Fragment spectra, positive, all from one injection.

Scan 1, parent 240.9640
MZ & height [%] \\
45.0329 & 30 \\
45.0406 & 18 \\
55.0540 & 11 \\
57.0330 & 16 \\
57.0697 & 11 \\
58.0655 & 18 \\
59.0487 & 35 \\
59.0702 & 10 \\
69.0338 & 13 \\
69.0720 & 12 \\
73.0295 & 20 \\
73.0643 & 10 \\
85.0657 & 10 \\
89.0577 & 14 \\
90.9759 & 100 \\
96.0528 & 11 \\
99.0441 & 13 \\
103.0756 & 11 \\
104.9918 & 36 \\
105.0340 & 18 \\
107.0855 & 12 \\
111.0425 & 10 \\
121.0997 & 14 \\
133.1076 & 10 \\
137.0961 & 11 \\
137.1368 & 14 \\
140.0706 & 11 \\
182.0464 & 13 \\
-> Fragments with one fitting formula: 57.0330 C3H5O+. tR 20.3 min.

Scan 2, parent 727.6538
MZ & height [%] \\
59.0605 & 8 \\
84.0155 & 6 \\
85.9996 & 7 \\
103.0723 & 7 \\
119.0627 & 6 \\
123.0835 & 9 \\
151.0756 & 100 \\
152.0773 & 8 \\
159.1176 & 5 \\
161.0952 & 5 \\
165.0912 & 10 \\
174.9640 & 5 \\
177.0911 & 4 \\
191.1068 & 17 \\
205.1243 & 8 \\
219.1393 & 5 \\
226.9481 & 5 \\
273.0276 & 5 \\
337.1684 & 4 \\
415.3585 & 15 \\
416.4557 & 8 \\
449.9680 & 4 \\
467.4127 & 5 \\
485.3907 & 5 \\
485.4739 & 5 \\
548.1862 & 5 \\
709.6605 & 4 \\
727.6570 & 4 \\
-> Fragments with one fitting formula: 165.0912 C10H13O2+, 151.0756 C9H11O2+, 59.0605 C2H7N2+. tR 20.1 min.

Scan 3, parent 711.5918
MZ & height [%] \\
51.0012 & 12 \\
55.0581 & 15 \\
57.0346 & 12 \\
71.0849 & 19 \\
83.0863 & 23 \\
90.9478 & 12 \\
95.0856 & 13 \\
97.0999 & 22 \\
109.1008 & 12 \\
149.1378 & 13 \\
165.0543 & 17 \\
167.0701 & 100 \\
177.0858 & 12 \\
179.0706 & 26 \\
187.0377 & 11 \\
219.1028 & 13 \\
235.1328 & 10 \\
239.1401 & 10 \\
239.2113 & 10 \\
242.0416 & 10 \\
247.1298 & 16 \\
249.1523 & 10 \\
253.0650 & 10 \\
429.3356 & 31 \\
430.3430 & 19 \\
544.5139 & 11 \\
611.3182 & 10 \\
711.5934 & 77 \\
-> Best ion formula, uncertain: C46H79O5+. This scan alone may not settle the call. tR 18.5 min.
Annotated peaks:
  m/z 71.0849 C5H11+
  m/z 83.0863 C6H11+
  m/z 95.0856 C7H11+
  m/z 109.1008 C8H13+
  m/z 165.0543 C9H9O3+
  m/z 167.0701 C9H11O3+
  m/z 179.0706 C10H11O3+
  m/z 187.0377 C11H7O3+
  m/z 235.1328 C14H19O3+
  m/z 429.3356 C28H45O3+
  m/z 430.3430 C28H46O3+•
  m/z 711.5934 precursor

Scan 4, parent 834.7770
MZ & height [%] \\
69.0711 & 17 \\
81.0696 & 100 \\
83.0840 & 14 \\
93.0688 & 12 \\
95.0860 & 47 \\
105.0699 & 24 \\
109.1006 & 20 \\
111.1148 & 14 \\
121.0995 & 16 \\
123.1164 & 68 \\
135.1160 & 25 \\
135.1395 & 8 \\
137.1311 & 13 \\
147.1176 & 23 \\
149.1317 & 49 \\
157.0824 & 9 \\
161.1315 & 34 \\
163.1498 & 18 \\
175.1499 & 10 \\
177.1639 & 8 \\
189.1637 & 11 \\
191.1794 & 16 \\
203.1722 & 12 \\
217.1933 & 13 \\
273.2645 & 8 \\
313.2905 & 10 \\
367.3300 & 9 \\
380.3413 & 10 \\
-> Fragments with one fitting formula: 161.1315 C12H17+, 149.1317 C11H17+, 135.1160 C10H15+, 123.1164 C9H15+, 109.1006 C8H13+, 105.0699 C8H9+, 95.0860 C7H11+, 81.0696 C6H9+. tR 21.0 min.

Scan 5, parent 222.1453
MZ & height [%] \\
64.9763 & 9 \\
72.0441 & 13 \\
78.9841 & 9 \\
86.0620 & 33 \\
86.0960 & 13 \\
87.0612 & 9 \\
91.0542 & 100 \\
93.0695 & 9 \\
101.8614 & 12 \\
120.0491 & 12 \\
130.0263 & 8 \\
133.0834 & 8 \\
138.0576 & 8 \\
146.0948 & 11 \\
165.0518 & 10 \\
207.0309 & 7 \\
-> Fragments with one fitting formula: 86.0960 C5H12N+, 72.0441 C3H6NO+. tR 27.8 min.

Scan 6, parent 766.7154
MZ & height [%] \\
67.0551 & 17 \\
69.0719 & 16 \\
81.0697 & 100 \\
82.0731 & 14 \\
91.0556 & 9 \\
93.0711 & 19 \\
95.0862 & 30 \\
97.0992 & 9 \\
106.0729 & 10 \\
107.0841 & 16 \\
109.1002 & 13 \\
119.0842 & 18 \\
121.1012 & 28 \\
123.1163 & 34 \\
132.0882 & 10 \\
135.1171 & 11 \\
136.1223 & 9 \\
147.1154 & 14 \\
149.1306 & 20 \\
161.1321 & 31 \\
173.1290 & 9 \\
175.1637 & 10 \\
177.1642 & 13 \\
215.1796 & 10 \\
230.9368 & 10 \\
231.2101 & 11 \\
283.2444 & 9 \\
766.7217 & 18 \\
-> Fragments with one fitting formula: 161.1321 C12H17+, 135.1171 C10H15+, 123.1163 C9H15+, 121.1012 C9H13+, 109.1002 C8H13+, 81.0697 C6H9+. tR 20.5 min.

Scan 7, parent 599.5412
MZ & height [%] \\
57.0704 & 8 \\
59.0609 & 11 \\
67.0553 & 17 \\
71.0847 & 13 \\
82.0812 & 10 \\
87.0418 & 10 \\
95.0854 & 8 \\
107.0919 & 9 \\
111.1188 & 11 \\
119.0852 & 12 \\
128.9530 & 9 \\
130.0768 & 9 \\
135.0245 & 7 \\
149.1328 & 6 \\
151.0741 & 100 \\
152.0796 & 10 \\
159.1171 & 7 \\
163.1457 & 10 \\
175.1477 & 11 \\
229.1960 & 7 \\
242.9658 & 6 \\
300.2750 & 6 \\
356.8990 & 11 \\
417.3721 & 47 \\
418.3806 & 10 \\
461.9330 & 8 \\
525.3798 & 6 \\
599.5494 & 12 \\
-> Fragments with one fitting formula: 159.1171 C12H15+, 149.1328 C11H17+, 119.0852 C9H11+, 95.0854 C7H11+, 71.0847 C5H11+, 59.0609 C2H7N2+, 57.0704 C4H9+. tR 20.5 min.

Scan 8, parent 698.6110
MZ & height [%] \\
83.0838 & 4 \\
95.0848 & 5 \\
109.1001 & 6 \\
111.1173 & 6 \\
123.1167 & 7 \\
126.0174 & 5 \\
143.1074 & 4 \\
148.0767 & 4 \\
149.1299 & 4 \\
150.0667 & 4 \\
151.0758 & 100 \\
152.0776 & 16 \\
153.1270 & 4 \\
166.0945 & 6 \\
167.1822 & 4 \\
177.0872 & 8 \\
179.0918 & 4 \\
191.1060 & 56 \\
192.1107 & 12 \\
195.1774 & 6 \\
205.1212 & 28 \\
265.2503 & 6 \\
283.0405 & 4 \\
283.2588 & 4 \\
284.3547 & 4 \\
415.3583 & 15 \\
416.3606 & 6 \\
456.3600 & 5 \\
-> Fragments with one fitting formula: 151.0758 C9H11O2+, 123.1167 C9H15+, 111.1173 C8H15+. tR 19.1 min.

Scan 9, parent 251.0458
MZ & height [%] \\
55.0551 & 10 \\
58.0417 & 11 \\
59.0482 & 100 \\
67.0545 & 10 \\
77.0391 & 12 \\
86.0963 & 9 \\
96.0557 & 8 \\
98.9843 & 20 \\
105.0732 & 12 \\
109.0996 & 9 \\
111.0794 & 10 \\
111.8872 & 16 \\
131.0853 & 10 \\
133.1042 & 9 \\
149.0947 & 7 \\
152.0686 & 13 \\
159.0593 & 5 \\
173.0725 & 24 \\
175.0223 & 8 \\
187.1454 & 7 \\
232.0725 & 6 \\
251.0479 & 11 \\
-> Fragments with one fitting formula: 131.0853 C10H11+, 77.0391 C6H5+, 67.0545 C5H7+. tR 24.5 min.

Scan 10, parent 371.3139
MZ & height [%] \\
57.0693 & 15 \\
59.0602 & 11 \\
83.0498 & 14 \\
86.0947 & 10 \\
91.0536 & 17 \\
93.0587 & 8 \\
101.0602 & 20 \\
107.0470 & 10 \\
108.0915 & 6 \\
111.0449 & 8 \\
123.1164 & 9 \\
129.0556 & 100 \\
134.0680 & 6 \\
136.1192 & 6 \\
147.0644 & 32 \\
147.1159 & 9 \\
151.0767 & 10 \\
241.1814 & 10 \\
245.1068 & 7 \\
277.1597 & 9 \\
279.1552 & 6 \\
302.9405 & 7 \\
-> Fragments with one fitting formula: 147.1159 C11H15+, 123.1164 C9H15+, 101.0602 C5H9O2+, 91.0536 C7H7+, 59.0602 C2H7N2+, 57.0693 C4H9+. tR 20.7 min.

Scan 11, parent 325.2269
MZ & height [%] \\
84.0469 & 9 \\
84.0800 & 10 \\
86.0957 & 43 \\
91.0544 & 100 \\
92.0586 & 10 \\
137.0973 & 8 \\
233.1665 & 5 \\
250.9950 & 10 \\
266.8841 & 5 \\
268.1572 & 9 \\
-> Likely Denatonium, CC[N+](CC)(CC(=O)Nc1c(C)cccc1C)Cc1ccccc1 (C21H29N2O, [M]+). tR 29.1 min.
Possible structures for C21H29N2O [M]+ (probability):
  Denatonium, CC[N+](CC)(CC(=O)Nc1c(C)cccc1C)Cc1ccccc1 (0.83)
  other (0.17)
Annotated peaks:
  m/z 84.0800 C5H10N+
  m/z 86.0957 C5H12N+
  m/z 91.0544 C7H7+ benzyl/tropylium

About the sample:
Species: Nepenthes x ventrata
Acquired on: Bruker Daltonics maXis series
Study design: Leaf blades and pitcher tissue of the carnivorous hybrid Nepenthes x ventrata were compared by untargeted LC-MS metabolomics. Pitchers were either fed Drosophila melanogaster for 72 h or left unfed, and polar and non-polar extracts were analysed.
Sample: time: 0 h; extract: non-polar (MTBE); method: diluted 1:10 injection, positive mode; material: leaf blade; treatment: untreated (no prey)
Title: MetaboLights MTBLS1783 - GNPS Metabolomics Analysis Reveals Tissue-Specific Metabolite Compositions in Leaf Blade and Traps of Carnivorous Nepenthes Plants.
Tags: GNPS Metabolomics MetaboLights
Accession: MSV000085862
